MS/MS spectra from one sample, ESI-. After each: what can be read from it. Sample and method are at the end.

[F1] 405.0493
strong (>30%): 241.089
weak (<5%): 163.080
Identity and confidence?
Best ion formula, uncertain: C15H17O11S-. A better scan would help confirm this. Eluted at 2082 s. Energy setting: 35.

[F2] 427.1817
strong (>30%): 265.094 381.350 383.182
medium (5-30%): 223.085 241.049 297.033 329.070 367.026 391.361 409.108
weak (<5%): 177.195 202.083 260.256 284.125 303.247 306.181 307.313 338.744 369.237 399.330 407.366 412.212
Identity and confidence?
Best ion formula, uncertain: C17H31O12-. Much of the strong signal is not assigned to this ion. Eluted at 2347 s. Energy setting: 35.

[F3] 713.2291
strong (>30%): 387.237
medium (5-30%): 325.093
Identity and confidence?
Best ion formula, uncertain: C32H41O18-. Confidence 0.53. Eluted at 2169 s. Energy setting: 35.
Peaks:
  325.093 C15H17O8-
  387.237 C20H35O7-

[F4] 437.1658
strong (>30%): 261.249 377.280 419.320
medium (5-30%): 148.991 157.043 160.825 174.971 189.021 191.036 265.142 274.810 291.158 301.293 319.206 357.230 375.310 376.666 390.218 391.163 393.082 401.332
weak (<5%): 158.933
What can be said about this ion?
Best ion formula, uncertain: C18H29O12-. Much of the strong signal is not assigned to this ion. Eluted at 2106 s. Energy setting: 35.

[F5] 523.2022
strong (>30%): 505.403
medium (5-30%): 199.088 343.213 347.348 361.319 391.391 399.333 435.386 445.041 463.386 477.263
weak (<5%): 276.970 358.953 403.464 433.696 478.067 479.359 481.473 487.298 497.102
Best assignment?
Best ion formula, uncertain: C22H35O14-. Another ion of the same compound would help confirm this. Much of the strong signal is not assigned to this ion. Eluted at 2350 s. Energy setting: 35.

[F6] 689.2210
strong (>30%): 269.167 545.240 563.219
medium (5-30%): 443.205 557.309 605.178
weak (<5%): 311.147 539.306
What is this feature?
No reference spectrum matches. No confident formula. Eluted at 2628 s. Energy setting: 35.

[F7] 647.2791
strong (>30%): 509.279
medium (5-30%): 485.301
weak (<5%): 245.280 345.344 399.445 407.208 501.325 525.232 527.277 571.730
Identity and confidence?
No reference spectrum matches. Tentative formulas, best first: C24H47N4O14S-, score 0.30. Eluted at 2081 s. Energy setting: 35.

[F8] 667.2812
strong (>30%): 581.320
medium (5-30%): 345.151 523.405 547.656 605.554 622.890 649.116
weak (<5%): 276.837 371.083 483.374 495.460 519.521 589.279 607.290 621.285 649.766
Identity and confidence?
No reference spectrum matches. Tentative formulas, best first: C37H42F3N2O4S-, score 0.18; C40H41F2N2O3S-, score 0.15. Eluted at 2432 s. Energy setting: 35.

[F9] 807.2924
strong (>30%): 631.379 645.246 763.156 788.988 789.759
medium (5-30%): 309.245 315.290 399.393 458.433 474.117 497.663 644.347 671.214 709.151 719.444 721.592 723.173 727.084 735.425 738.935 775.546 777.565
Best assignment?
Best ion formula, uncertain: C35H51O21-. Much of the strong signal is not assigned to this ion. Eluted at 2684 s. Energy setting: 35.

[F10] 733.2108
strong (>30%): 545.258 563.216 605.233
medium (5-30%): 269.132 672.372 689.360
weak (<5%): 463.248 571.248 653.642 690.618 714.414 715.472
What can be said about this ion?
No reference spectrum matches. Tentative formulas, best first: C34H41N2O12S2-, score 0.39. Eluted at 2649 s. Energy setting: 35.

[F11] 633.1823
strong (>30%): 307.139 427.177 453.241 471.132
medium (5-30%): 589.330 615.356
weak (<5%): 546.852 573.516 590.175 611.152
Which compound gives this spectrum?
Best ion formula, uncertain: C30H33O15-. Confidence 0.54. Eluted at 2834 s. Energy setting: 35.
Peaks:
  307.139 C13H23O8-
  427.177 C24H27O7-
  471.132 C24H23O10- (loss of C6H10O5)

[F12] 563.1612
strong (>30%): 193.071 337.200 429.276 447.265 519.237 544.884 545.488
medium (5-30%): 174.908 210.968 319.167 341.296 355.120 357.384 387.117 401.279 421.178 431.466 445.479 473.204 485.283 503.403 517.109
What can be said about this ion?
Best ion formula, uncertain: C21H30F3O14-. Another ion of the same compound would help confirm this. Much of the strong signal is not assigned to this ion. Eluted at 2115 s. Energy setting: 35.

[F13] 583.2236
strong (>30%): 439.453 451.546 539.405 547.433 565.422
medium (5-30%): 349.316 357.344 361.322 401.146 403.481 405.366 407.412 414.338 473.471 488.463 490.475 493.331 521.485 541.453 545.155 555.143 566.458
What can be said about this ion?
Best ion formula, uncertain: C24H39O16-. Much of the strong signal is not assigned to this ion. Eluted at 2554 s. Energy setting: 35.

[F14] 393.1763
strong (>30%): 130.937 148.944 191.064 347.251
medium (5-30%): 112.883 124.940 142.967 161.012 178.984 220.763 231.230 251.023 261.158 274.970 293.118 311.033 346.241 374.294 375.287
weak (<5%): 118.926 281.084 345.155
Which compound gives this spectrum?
Best ion formula, uncertain: C17H29O10-. Another ion of the same compound would help confirm this. Much of the strong signal is not assigned to this ion. Eluted at 2475 s. Energy setting: 35.

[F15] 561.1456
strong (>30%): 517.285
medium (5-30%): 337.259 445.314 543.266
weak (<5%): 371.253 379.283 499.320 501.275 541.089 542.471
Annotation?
Best ion formula, uncertain: C23H29O16-. Much of the strong signal is not assigned to this ion. Eluted at 2113 s. Energy setting: 35.

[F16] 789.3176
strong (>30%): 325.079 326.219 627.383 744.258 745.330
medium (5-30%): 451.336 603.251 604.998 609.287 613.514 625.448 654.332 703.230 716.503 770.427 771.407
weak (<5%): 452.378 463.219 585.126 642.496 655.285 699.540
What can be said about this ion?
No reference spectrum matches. No confident formula. Precursor loses CO2 to 745.330, C2H7N to 744.258. Eluted at 2493 s. Energy setting: 35.

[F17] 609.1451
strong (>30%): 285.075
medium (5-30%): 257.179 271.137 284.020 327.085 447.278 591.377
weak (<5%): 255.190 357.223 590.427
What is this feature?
Best ion formula, uncertain: C27H29O16-. Eluted at 2490 s. Energy setting: 35.

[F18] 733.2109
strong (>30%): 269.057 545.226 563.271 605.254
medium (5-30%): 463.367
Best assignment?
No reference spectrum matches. Tentative formulas, best first: C34H41N2O12S2-, score 0.17. Eluted at 2591 s. Energy setting: 35.

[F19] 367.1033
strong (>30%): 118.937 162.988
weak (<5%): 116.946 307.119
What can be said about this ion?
Best ion formula, uncertain: C17H19O9-. A better scan would help confirm this. Much of the strong signal is not assigned to this ion. Eluted at 2711 s. Energy setting: 35.

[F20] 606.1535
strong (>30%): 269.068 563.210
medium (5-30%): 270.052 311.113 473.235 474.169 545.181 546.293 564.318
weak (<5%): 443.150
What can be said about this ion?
Best ion formula, uncertain: C28H29O15-. The selected precursor is its M+1 isotope peak. Eluted at 2869 s. Energy setting: 35.

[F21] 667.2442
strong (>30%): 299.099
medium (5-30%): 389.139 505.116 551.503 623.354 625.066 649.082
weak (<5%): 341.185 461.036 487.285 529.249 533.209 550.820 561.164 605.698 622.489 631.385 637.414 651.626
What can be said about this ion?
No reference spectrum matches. Tentative formulas, best first: C33H39N4O9S-, score 0.09. Eluted at 2071 s. Energy setting: 35.

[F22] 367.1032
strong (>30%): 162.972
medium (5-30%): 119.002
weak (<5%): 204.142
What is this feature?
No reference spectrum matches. Tentative formulas, best first: C18H18ClF2N2O2-, score 0.33. Eluted at 2433 s. Energy setting: 35.

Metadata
Listed for the study as a whole: Petroselinum crispum, blank sample
Instrument: LTQ-FT (Thermo Fisher Scientific)
Sample metadata: tissue: shoot; organism: Petroselinum crispum; cultivar: Paramount; treatment: cultivation shelf grown, 15N labeled
Data set: LC-MS analysis of parsley
Accession: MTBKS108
